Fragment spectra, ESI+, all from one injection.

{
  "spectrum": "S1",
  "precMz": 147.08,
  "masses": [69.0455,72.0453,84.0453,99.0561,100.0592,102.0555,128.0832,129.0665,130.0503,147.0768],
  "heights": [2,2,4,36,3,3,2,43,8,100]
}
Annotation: Formula: undetermined. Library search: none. tR 15.2 min.

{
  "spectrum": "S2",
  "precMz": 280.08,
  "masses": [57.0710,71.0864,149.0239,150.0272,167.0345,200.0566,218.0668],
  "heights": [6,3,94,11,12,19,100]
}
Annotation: Formula: undetermined. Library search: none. tR 13.1 min.

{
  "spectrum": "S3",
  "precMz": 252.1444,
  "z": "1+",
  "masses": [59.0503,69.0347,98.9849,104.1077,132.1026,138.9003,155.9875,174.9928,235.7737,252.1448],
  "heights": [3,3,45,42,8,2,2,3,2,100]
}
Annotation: Low-mass fragments fit 132.1026 C6H14NO2+, 104.1077 C5H14NO+. Commonly read as 104.1077 (choline), though other structures fit. Formula: undetermined. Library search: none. tR 20.1 min.

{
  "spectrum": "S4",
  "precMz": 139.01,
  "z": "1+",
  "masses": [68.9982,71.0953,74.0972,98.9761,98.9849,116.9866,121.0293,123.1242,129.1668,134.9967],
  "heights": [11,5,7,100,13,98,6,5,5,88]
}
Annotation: Reads as inorganic or metal-containing ion. tR 13.6 min.

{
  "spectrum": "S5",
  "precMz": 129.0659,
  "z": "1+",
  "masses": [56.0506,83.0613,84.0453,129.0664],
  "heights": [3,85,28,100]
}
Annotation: Low-mass fragments fit 84.0453 C4H6NO+, 83.0613 C4H7N2+. Commonly read as 84.0453 (glutamate or glutamine fragment), though other structures fit. Formula: undetermined. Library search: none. tR 10.6 min.

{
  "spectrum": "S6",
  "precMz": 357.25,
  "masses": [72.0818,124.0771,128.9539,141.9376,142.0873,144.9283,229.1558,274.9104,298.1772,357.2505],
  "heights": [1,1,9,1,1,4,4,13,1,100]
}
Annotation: Low-mass fragments fit 142.0873 C7H12NO2+, 72.0818 C4H10N+. Formula: undetermined. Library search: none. tR 17.5 min.

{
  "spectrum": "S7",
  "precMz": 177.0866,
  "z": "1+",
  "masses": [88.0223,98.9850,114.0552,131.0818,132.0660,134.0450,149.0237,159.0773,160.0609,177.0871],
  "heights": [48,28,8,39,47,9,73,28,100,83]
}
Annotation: Low-mass fragments fit 159.0773 C6H11N2O3+, 132.0660 C5H10NO3+, 131.0818 C5H11N2O2+. Formula: undetermined. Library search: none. tR 14.5 min.

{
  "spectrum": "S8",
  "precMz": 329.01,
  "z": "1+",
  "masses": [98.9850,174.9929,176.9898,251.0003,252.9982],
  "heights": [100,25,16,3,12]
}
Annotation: Formula: undetermined. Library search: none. tR 27.5 min.

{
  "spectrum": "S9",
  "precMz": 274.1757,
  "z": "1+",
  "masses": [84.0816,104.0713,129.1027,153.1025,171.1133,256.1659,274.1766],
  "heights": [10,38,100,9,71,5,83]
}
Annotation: Low-mass fragments fit 171.1133 C8H15N2O2+, 129.1027 C6H13N2O+, 104.0713 C4H10NO2+. Formula: undetermined. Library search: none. tR 12.2 min.

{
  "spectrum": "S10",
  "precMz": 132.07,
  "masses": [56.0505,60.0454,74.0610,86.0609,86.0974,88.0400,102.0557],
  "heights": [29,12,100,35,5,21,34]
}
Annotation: Formula: undetermined. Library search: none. tR 15.0 min.

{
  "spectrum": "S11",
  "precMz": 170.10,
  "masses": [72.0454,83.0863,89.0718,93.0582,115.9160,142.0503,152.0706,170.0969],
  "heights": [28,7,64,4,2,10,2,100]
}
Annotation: Low-mass fragments fit 83.0863 C6H11+. Formula: undetermined. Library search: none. tR 15.1 min.

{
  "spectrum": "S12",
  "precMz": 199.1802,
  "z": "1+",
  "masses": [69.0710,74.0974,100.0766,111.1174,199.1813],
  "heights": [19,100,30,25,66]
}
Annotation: Low-mass fragments fit 111.1174 C8H15+, 100.0766 C5H10NO+, 74.0974 C4H12N+. Formula: undetermined. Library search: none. tR 17.4 min.

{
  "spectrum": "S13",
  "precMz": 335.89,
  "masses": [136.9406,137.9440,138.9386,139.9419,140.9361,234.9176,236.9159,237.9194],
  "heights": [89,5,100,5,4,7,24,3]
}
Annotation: Reads as inorganic or metal-containing ion. tR 15.9 min.

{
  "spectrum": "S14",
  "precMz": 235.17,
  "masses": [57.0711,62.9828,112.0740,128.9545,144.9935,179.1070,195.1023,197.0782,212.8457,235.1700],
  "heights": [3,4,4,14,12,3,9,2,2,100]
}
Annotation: Formula: undetermined. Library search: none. tR 21.9 min.

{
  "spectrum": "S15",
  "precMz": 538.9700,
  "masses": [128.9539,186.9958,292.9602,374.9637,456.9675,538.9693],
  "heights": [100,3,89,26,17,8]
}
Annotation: Reads as inorganic or metal-containing ion. tR 17.3 min.

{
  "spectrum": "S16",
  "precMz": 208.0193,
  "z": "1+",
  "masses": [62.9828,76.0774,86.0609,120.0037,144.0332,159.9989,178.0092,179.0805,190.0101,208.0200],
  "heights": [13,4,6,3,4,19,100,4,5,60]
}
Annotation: Formula: undetermined. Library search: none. tR 10.8 min.

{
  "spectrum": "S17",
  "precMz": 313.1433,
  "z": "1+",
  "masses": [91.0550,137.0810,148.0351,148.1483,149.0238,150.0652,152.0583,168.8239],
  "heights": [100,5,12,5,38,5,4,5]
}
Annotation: Low-mass fragments fit 91.0550 C7H7+. Commonly read as 91.0550 (benzyl or tropylium), though other structures fit. Formula: undetermined. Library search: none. tR 11.9 min.

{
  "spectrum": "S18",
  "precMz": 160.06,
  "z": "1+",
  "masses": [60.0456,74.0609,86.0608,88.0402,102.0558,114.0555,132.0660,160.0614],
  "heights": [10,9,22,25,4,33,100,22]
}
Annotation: Low-mass fragments fit 132.0660 C5H10NO3+, 114.0555 C5H8NO2+, 88.0402 C3H6NO2+. Formula: undetermined. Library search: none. tR 15.2 min.

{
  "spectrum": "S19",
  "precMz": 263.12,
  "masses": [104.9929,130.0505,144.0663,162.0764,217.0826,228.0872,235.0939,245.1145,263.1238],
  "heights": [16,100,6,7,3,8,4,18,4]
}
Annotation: Formula: undetermined. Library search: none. tR 12.8 min.

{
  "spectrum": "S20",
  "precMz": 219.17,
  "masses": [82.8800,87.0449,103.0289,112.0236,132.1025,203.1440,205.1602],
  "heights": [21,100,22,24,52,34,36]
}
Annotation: Low-mass fragments fit 132.1025 C6H14NO2+, 87.0449 C4H7O2+. Formula: undetermined. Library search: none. tR 12.8 min.

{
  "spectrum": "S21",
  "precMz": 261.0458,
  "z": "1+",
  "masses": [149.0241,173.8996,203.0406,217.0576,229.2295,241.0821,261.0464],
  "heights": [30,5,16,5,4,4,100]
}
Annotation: Formula: undetermined. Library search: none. tR 14.3 min.

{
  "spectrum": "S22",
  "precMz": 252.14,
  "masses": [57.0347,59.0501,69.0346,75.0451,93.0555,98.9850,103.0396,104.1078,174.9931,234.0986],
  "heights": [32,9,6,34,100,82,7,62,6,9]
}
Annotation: Low-mass fragments fit 104.1078 C5H14NO+, 93.0555 C3H9O3+, 75.0451 C3H7O2+. Commonly read as 104.1078 (choline), though other structures fit. Formula: undetermined. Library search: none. tR 13.4 min.

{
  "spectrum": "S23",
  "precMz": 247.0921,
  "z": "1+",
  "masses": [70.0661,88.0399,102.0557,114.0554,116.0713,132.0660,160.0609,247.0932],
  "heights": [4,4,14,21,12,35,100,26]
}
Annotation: Low-mass fragments fit 132.0660 C5H10NO3+, 114.0554 C5H8NO2+, 102.0557 C4H8NO2+. Formula: undetermined. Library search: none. tR 14.4 min.

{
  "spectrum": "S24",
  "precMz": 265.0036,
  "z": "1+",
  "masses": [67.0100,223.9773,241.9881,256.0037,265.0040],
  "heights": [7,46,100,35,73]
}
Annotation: Probably not a sample metabolite as such: iron adduct ion, FeC10H11NO4+. tR 21.2 min.

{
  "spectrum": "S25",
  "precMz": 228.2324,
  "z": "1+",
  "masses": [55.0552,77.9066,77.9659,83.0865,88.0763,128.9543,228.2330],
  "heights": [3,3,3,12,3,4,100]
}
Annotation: Low-mass fragments fit 88.0763 C4H10NO+, 83.0865 C6H11+. Formula: undetermined. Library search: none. tR 20.8 min.

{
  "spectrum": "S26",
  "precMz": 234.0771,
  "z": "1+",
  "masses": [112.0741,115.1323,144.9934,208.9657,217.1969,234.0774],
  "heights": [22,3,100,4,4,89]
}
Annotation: Formula: undetermined. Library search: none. tR 11.8 min.

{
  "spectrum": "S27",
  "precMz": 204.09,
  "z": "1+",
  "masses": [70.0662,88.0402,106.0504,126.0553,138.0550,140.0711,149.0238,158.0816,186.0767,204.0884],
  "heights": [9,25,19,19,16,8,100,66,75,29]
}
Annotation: Formula: undetermined. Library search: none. tR 10.2 min.

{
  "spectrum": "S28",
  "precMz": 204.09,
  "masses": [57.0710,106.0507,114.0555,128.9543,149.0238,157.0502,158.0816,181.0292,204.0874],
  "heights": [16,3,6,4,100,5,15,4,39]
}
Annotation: Formula: undetermined. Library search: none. tR 27.2 min.

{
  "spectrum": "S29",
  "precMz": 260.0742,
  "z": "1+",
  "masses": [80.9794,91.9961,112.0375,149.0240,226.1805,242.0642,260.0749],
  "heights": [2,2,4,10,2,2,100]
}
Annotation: Formula: undetermined. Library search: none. tR 11.7 min.

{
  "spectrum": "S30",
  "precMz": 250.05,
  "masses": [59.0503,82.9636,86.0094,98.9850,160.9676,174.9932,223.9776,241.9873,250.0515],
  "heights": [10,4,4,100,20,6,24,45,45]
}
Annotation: Reads as inorganic or metal-containing ion. tR 24.9 min.

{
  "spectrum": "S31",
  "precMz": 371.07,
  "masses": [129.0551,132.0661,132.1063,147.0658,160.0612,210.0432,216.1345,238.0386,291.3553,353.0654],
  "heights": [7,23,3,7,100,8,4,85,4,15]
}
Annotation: Low-mass fragments fit 160.0612 C6H10NO4+, 132.0661 C5H10NO3+, 129.0551 C6H9O3+. Formula: undetermined. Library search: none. tR 15.0 min.

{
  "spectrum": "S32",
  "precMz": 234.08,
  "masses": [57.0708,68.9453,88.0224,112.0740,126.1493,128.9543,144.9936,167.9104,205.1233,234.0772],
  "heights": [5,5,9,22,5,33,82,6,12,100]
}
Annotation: Low-mass fragments fit 57.0708 C4H9+. Formula: undetermined. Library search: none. tR 21.5 min.

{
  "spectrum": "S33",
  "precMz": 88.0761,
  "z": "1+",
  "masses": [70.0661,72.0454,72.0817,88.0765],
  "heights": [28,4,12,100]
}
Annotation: Low-mass fragments fit 72.0817 C4H10N+, 72.0454 C3H6NO+, 70.0661 C4H8N+. Commonly read as 70.0661 (proline immonium), though other structures fit. Formula: undetermined. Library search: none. tR 12.4 min.

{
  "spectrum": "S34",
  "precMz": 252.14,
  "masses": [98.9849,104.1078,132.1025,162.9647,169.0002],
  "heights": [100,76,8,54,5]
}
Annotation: Low-mass fragments fit 132.1025 C6H14NO2+, 104.1078 C5H14NO+. Commonly read as 104.1078 (choline), though other structures fit. Formula: undetermined. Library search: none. tR 15.2 min.

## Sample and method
Species: Rhodospirillales_bacterium
Acquired on: Q Exactive
Preparation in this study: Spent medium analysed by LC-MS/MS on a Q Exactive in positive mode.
Method: Q Exactive, positive mode, LC-MS/MS
Treatment: bacterial isolate incubation in plant exudates
Strain: URHD0017
Material: spent medium
Title: Avena isolates exudates uptake
Keywords: Avena, isolates, exudates, uptake
Repository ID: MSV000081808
